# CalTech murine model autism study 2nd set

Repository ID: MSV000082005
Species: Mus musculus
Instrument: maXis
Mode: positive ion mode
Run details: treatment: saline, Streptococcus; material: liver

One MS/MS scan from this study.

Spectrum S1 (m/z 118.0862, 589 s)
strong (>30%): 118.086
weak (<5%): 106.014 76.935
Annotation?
Ion formula C5H12NO2+; adduct and structure open. This scan alone may not settle the call.
